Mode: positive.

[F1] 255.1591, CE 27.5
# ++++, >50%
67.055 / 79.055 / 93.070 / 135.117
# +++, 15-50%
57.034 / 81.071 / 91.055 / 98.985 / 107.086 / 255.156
Ion C14H23O4+, likely [M+H]+ of C14H22O4; structure open. Estimated probability 0.72.
Assigned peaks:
- m/z 57.034 C3H5O+
- m/z 67.055 C5H7+
- m/z 79.055 C6H7+
- m/z 81.071 C6H9+
- m/z 91.055 C7H7+
- m/z 93.070 C7H9+
- m/z 107.086 C8H11+
- m/z 135.117 C10H15+

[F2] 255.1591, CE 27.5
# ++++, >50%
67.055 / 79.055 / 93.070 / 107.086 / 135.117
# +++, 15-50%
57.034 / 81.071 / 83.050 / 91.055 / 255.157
Ion C14H23O4+, likely [M+H]+ of C14H22O4; structure open. Estimated probability 0.72.
Assigned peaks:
- m/z 57.034 C3H5O+
- m/z 67.055 C5H7+
- m/z 79.055 C6H7+
- m/z 81.071 C6H9+
- m/z 83.050 C5H7O+
- m/z 91.055 C7H7+
- m/z 93.070 C7H9+
- m/z 107.086 C8H11+
- m/z 135.117 C10H15+
- m/z 255.157 C14H23O4+ precursor

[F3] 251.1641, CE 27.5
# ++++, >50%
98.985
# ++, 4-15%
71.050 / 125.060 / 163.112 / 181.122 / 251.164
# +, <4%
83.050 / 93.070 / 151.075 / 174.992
The ion is C15H23O3+. Some main peaks are unassigned, so the spectrum may be mixed.

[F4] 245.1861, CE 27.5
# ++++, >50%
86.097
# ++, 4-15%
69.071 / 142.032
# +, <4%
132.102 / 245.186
Tentatively H-Leu-Ile-OH, CCC(C)C(NC(=O)C(N)CC(C)C)C(=O)O or a related isomer (C12H24N2O3, [M+H]+). Likely class: Carboxylic acids and derivatives. Estimated probability 0.52.
Assigned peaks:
- m/z 69.071 C5H9+
- m/z 86.097 C5H12N+
- m/z 245.186 C12H25N2O3+ precursor
Possible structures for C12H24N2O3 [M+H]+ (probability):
- Isoleucylisoleucine, CCC(C)C(N)C(=O)NC(C(=O)O)C(C)CC (6%)
- Leucylleucine, CC(C)CC(N)C(=O)NC(CC(C)C)C(=O)O (5%)
- H-Leu-Ile-OH, CCC(C)C(NC(=O)C(N)CC(C)C)C(=O)O (5%)
- H-Ile-Leu-OH, CCC(C)C(N)C(=O)NC(CC(C)C)C(=O)O (4%)
- none of these (80%)

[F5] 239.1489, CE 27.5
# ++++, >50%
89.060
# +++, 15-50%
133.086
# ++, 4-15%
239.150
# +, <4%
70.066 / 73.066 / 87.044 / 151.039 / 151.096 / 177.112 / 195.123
[M+H]+ of C10H22O6, probably pentaethylene glycol, OCCOCCOCCOCCOCCO. Likely class: Organooxygen compounds. Estimated probability 0.84.
Assigned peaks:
- m/z 89.060 C4H9O2+ from *CCOCCO
- m/z 133.086 C6H13O3+ from *CCOCCOCCO
- m/z 239.150 C10H23O6+ precursor
Possible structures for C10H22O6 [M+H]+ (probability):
- pentaethylene glycol, OCCOCCOCCOCCOCCO (84%)
- none of these (16%)

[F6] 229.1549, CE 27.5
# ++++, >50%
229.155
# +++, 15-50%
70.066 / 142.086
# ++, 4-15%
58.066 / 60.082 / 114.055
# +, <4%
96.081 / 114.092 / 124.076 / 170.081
Tentatively Tmap, CC(C(=O)N1CCCC1C(=O)[O-])[N+](C)(C)C (C11H21N2O3, [M]+). Likely class: Carboxylic acids and derivatives. Estimated probability 0.70.
Assigned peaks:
- m/z 58.066 C3H8N+
- m/z 60.082 C3H10N+
- m/z 70.066 C4H8N+
- m/z 96.081 C6H10N+
- m/z 114.055 C5H8NO2+
- m/z 114.092 C6H12NO+
- m/z 124.076 C7H10NO+
- m/z 142.086 C7H12NO2+
- m/z 170.081 C8H12NO3+
- m/z 229.155 C11H21N2O3+ precursor
Possible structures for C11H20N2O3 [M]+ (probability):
- Tmap, CC(C(=O)N1CCCC1C(=O)[O-])[N+](C)(C)C (70%)
- none of these (30%)

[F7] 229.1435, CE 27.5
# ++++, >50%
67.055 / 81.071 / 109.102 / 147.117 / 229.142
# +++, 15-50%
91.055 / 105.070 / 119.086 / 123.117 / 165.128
Neutral losses: CH2O2 + H2O to 165.128. Fragments with one fitting formula: 165.128 C11H17O+, 123.117 C9H15+, 109.102 C8H13+.

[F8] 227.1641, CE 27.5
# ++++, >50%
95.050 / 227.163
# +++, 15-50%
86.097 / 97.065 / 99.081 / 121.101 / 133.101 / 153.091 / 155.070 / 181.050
Fragments with one fitting formula: 155.070 C8H11O3+, 121.101 C9H13+, 99.081 C6H11O+, 97.065 C6H9O+, 95.050 C6H7O+.

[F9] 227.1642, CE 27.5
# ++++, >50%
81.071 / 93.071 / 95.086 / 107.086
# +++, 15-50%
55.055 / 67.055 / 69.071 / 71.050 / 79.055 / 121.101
Ion C13H23O3+, likely [M+H]+ of C13H22O3; structure open. Estimated probability 0.76.
Assigned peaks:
- m/z 55.055 C4H7+
- m/z 67.055 C5H7+
- m/z 69.071 C5H9+
- m/z 71.050 C4H7O+
- m/z 79.055 C6H7+
- m/z 81.071 C6H9+
- m/z 93.071 C7H9+
- m/z 95.086 C7H11+
- m/z 107.086 C8H11+
- m/z 121.101 C9H13+

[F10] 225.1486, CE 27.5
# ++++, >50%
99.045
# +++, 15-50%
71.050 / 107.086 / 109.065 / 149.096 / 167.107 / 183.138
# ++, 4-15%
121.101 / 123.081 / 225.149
Ion C13H21O3+, likely [M+H]+ of C13H20O3; structure open. Estimated probability 0.86.
Assigned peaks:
- m/z 71.050 C4H7O+
- m/z 99.045 C5H7O2+
- m/z 107.086 C8H11+
- m/z 109.065 C7H9O+
- m/z 121.101 C9H13+
- m/z 123.081 C8H11O+
- m/z 149.096 C10H13O+
- m/z 167.107 C10H15O2+
- m/z 183.138 C11H19O2+
- m/z 225.149 C13H21O3+ precursor

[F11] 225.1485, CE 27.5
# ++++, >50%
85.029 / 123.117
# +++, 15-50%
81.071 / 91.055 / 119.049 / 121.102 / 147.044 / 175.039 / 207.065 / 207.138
Ion C13H21O3+, likely [M+H]+ of C13H20O3; structure open. Estimated probability 0.90.
Assigned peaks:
- m/z 81.071 C6H9+
- m/z 85.029 C4H5O2+
- m/z 91.055 C7H7+
- m/z 119.049 C8H7O+
- m/z 121.102 C9H13+
- m/z 123.117 C9H15+
- m/z 207.138 C13H19O2+

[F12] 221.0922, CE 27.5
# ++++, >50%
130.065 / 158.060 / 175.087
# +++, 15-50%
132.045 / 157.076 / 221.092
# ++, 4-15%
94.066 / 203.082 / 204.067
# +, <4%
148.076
Tentatively Oxindolylalanine, NC(CC1C(=O)Nc2ccccc21)C(=O)O (C11H12N2O3, [M+H]+). Likely class: Indoles and derivatives. Estimated probability 0.64.
Assigned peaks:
- m/z 94.066 C6H8N+
- m/z 130.065 C9H8N+
- m/z 132.045 C8H6NO+
- m/z 157.076 C10H9N2+
- m/z 158.060 C10H8NO+
- m/z 175.087 C10H11N2O+
- m/z 203.082 C11H11N2O2+
- m/z 204.067 C11H10NO3+
- m/z 221.092 C11H13N2O3+ precursor
Possible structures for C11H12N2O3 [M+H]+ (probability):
- Oxindolylalanine, NC(CC1C(=O)Nc2ccccc21)C(=O)O (64%)
- O=C(O)C1CC2c3ccccc3NOC2N1 (4%)
- 2-(3-amino-2-oxo-3,4-dihydro-1H-quinolin-4-yl)acetic acid, NC1C(=O)Nc2ccccc2C1CC(=O)O (4%)
- O=C(O)C1CC2(O)c3ccccc3NC2N1 (3%)
- none of these (25%)

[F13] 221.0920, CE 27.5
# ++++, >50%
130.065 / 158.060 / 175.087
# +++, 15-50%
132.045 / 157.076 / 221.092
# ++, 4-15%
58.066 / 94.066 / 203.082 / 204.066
Tentatively Oxindolylalanine, NC(CC1C(=O)Nc2ccccc21)C(=O)O (C11H12N2O3, [M+H]+). Likely class: Indoles and derivatives. Estimated probability 0.64.
Assigned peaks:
- m/z 58.066 C3H8N+
- m/z 94.066 C6H8N+
- m/z 130.065 C9H8N+
- m/z 132.045 C8H6NO+
- m/z 157.076 C10H9N2+
- m/z 158.060 C10H8NO+
- m/z 175.087 C10H11N2O+
- m/z 203.082 C11H11N2O2+
- m/z 204.066 C11H10NO3+
- m/z 221.092 C11H13N2O3+ precursor
Possible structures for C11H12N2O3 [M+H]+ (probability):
- Oxindolylalanine, NC(CC1C(=O)Nc2ccccc21)C(=O)O (64%)
- O=C(O)C1CC2c3ccccc3NOC2N1 (4%)
- 2-(3-amino-2-oxo-3,4-dihydro-1H-quinolin-4-yl)acetic acid, NC1C(=O)Nc2ccccc2C1CC(=O)O (4%)
- O=C(O)C1CC2(O)c3ccccc3NC2N1 (3%)
- none of these (25%)

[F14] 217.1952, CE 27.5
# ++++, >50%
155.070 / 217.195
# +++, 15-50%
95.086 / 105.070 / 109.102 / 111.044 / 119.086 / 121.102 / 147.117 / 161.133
Tentative composition C16H25+. Estimated probability 0.81.
Assigned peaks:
- m/z 95.086 C7H11+
- m/z 105.070 C8H9+
- m/z 109.102 C8H13+
- m/z 119.086 C9H11+
- m/z 121.102 C9H13+
- m/z 147.117 C11H15+
- m/z 161.133 C12H17+
- m/z 217.195 C16H25+ precursor

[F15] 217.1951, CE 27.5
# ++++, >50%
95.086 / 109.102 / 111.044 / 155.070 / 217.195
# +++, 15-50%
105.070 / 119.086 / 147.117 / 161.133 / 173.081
Tentative composition C16H25+. Estimated probability 0.81.
Assigned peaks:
- m/z 95.086 C7H11+
- m/z 105.070 C8H9+
- m/z 109.102 C8H13+
- m/z 119.086 C9H11+
- m/z 147.117 C11H15+
- m/z 161.133 C12H17+
- m/z 217.195 C16H25+ precursor

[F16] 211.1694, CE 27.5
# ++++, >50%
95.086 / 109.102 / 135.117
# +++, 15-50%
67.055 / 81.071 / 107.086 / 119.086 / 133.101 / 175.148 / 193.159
Ion C13H23O2+, likely [M+H]+ of C13H22O2; structure open. Estimated probability 0.82.
Assigned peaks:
- m/z 67.055 C5H7+
- m/z 81.071 C6H9+
- m/z 95.086 C7H11+
- m/z 107.086 C8H11+
- m/z 109.102 C8H13+
- m/z 133.101 C10H13+
- m/z 135.117 C10H15+
- m/z 175.148 C13H19+
- m/z 193.159 C13H21O+

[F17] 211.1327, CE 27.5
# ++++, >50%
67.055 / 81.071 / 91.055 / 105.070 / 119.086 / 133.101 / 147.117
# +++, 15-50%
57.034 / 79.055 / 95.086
A weak lead: FA 12:2;O2, C12H20O4, [M+H-H2O]+. Estimated probability 0.57.
Assigned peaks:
- m/z 57.034 C3H5O+
- m/z 67.055 C5H7+
- m/z 79.055 C6H7+
- m/z 81.071 C6H9+
- m/z 91.055 C7H7+
- m/z 95.086 C7H11+
- m/z 105.070 C8H9+
- m/z 119.086 C9H11+
- m/z 133.101 C10H13+
- m/z 147.117 C11H15+

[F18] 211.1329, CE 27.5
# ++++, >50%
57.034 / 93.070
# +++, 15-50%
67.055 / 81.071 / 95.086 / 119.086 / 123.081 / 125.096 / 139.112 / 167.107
Ion C12H19O3+, likely [M+H]+ of C12H18O3; structure open. Estimated probability 0.77.
Assigned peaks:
- m/z 57.034 C3H5O+
- m/z 67.055 C5H7+
- m/z 81.071 C6H9+
- m/z 93.070 C7H9+
- m/z 95.086 C7H11+
- m/z 119.086 C9H11+
- m/z 123.081 C8H11O+
- m/z 125.096 C8H13O+
- m/z 139.112 C9H15O+
- m/z 167.107 C10H15O2+

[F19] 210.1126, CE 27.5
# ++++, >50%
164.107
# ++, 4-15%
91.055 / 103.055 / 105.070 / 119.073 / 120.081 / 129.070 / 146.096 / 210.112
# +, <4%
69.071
Tentatively 2-(2-hydroxyethylamino)-3-phenylpropanoic acid, O=C(O)C(Cc1ccccc1)NCCO (C11H15NO3, [M+H]+). Likely class: Carboxylic acids and derivatives. Estimated probability 0.67.
Assigned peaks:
- m/z 91.055 C7H7+
- m/z 103.055 C8H7+
- m/z 105.070 C8H9+
- m/z 120.081 C8H10N+
- m/z 129.070 C10H9+
- m/z 146.096 C10H12N+
- m/z 164.107 C10H14NO+
- m/z 210.112 C11H16NO3+ precursor
Possible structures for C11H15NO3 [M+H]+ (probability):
- 2-(2-hydroxyethylamino)-3-phenylpropanoic acid, O=C(O)C(Cc1ccccc1)NCCO (67%)
- none of these (33%)

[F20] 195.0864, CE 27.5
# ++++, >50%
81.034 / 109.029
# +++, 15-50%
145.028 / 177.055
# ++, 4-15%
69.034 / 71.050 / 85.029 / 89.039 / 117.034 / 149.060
Tentatively Quebrachitol, COC1C(O)C(O)C(O)C(O)C1O or a related isomer (C7H14O6, [M+H]+). Likely class: Organooxygen compounds. Estimated probability 0.55.
Assigned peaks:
- m/z 69.034 C4H5O+
- m/z 71.050 C4H7O+
- m/z 81.034 C5H5O+
- m/z 85.029 C4H5O2+
- m/z 109.029 C6H5O2+
Possible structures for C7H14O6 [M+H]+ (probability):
- Quebrachitol, COC1C(O)C(O)C(O)C(O)C1O (55%)
- COCC1(O)C(O)C(O)C(O)C1O (in silico) (4%)
- none of these (41%)

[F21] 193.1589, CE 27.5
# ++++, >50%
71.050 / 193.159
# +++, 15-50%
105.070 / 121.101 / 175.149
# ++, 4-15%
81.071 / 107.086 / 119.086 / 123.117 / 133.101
Tentative composition C13H21O+. This spectrum alone may not be enough to confirm it. Estimated probability 0.75.
Assigned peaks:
- m/z 71.050 C4H7O+
- m/z 81.071 C6H9+
- m/z 105.070 C8H9+
- m/z 107.086 C8H11+
- m/z 119.086 C9H11+
- m/z 121.101 C9H13+
- m/z 123.117 C9H15+
- m/z 133.101 C10H13+
- m/z 175.149 C13H19+
- m/z 193.159 C13H21O+ precursor

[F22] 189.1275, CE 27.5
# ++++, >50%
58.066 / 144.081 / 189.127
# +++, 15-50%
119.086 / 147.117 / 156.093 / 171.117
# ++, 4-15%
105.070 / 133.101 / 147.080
Tentative composition C13H17O+. This spectrum alone may not be enough to confirm it.

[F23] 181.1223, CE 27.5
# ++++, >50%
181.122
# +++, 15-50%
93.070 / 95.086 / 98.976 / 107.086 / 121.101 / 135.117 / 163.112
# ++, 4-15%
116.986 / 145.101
[M+H]+ of C11H16O2, probably Dihydroactinidiolide, CC1(C)CCCC2(C)OC(=O)C=C12. Likely class: Benzofurans. Estimated probability 0.81.
Assigned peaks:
- m/z 93.070 C7H9+
- m/z 95.086 C7H11+
- m/z 107.086 C8H11+
- m/z 121.101 C9H13+
- m/z 135.117 C10H15+
- m/z 145.101 C11H13+
- m/z 163.112 C11H15O+
- m/z 181.122 C11H17O2+ precursor
Possible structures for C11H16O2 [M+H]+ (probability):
- Dihydroactinidiolide, CC1(C)CCCC2(C)OC(=O)C=C12 (81%)
- none of these (19%)

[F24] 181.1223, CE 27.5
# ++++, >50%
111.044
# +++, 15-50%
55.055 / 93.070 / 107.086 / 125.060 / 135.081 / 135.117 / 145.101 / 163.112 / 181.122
Ion C11H17O2+, likely [M+H]+ of C11H16O2; structure open. Estimated probability 0.84.
Assigned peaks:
- m/z 55.055 C4H7+
- m/z 93.070 C7H9+
- m/z 107.086 C8H11+
- m/z 111.044 C6H7O2+
- m/z 125.060 C7H9O2+
- m/z 135.081 C9H11O+
- m/z 135.117 C10H15+
- m/z 145.101 C11H13+
- m/z 163.112 C11H15O+
- m/z 181.122 C11H17O2+ precursor

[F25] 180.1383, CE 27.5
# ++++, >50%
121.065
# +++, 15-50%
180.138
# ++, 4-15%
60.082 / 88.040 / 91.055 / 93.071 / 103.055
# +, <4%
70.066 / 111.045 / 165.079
[M]+ of C11H18NO, probably Candicine, C[N+](C)(C)CCc1ccc(O)cc1. Estimated probability 0.87.
Assigned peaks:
- m/z 60.082 C3H10N+ protonated trimethylamine
- m/z 91.055 C7H7+ benzyl/tropylium
- m/z 93.071 C7H9+
- m/z 103.055 C8H7+
- m/z 121.065 C8H9O+ from *CCc1ccc(O)cc1
- m/z 180.138 C11H18NO+ precursor
Possible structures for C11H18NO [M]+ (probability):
- Candicine, C[N+](C)(C)CCc1ccc(O)cc1 (87%)
- none of these (13%)

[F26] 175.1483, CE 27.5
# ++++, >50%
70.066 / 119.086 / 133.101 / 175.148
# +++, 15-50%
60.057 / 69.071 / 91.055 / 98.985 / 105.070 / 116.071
Neutral losses: C3H6 to 133.101, C4H8 to 119.086. Fragments with one fitting formula: 133.101 C10H13+, 119.086 C9H11+, 105.070 C8H9+, 91.055 C7H7+.

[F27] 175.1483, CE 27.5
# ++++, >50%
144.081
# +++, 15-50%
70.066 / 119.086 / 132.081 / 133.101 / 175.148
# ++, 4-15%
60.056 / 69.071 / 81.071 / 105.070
Neutral losses: C3H6 to 133.101, C4H8 to 119.086. Fragments with one fitting formula: 133.101 C10H13+, 119.086 C9H11+, 105.070 C8H9+.

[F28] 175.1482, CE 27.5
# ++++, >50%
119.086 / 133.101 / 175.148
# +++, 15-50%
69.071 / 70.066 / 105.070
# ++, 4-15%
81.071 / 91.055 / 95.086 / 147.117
Neutral losses: C2H4 to 147.117, C3H6 to 133.101, C4H8 to 119.086. Fragments with one fitting formula: 147.117 C11H15+, 133.101 C10H13+, 119.086 C9H11+, 105.070 C8H9+, 95.086 C7H11+, 91.055 C7H7+.

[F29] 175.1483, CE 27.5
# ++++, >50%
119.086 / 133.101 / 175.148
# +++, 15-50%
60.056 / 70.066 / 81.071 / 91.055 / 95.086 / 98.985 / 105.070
Neutral losses: C3H6 to 133.101, C4H8 to 119.086. Fragments with one fitting formula: 133.101 C10H13+, 119.086 C9H11+, 105.070 C8H9+, 95.086 C7H11+, 91.055 C7H7+.

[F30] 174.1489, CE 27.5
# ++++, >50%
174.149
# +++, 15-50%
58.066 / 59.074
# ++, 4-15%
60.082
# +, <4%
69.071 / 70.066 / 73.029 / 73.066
Ion C9H20NO2+, likely [M+H]+ of C9H19NO2; structure open. Likely class: Carboxylic acids and derivatives. Estimated probability 0.75.
Assigned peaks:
- m/z 58.066 C3H8N+
- m/z 60.082 C3H10N+
- m/z 69.071 C5H9+
- m/z 174.149 C9H20NO2+ precursor
Possible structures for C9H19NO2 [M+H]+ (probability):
- [(1S)-1-carboxy-3-methylbutyl]-trimethylazanium, CC(C)CC(C(=O)[O-])[N+](C)(C)C (25%)
- 1-carboxypentyl(trimethyl)azanium, CCCCC(C(=O)[O-])[N+](C)(C)C (in silico) (3%)
- none of these (72%)

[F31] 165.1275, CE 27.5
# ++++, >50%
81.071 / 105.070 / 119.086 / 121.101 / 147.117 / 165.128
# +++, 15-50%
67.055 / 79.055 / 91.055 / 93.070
Ion C11H17O+, likely [M+H]+ of C11H16O; structure open. Likely class: Organooxygen compounds. Estimated probability 0.82.
Assigned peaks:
- m/z 67.055 C5H7+
- m/z 79.055 C6H7+
- m/z 81.071 C6H9+
- m/z 91.055 C7H7+
- m/z 93.070 C7H9+
- m/z 105.070 C8H9+
- m/z 119.086 C9H11+
- m/z 121.101 C9H13+
- m/z 147.117 C11H15+
- m/z 165.128 C11H17O+ precursor
Possible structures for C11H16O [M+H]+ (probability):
- bicyclo[5.3.1]undec-7-en-2-one, O=C1CCCCC2=CCCC1C2 (10%)
- none of these (90%)

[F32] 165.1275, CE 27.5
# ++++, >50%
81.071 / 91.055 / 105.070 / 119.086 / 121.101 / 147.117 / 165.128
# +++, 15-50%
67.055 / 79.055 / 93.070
Ion C11H17O+, likely [M+H]+ of C11H16O; structure open. Likely class: Organooxygen compounds. Estimated probability 0.81.
Assigned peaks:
- m/z 67.055 C5H7+
- m/z 79.055 C6H7+
- m/z 81.071 C6H9+
- m/z 91.055 C7H7+
- m/z 93.070 C7H9+
- m/z 105.070 C8H9+
- m/z 119.086 C9H11+
- m/z 121.101 C9H13+
- m/z 147.117 C11H15+
- m/z 165.128 C11H17O+ precursor
Possible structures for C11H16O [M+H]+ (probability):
- bicyclo[5.3.1]undec-7-en-2-one, O=C1CCCCC2=CCCC1C2 (10%)
- none of these (90%)

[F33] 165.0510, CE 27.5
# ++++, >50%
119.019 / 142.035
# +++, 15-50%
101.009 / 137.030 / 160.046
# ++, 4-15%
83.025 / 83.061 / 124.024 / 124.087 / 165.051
Reads as magnesium adduct ion (MgC6H9N2O2+). Estimated probability 0.94.

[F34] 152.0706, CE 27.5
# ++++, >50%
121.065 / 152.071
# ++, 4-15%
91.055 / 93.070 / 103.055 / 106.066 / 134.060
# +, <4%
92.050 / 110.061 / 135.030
The ion is C8H10NO2+.

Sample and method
Source given for the study: Tamarindus indica
Instrument: Q Exactive
Title: Reference metabolome of Tamarindus indica, several tissues, redundant spectra removed
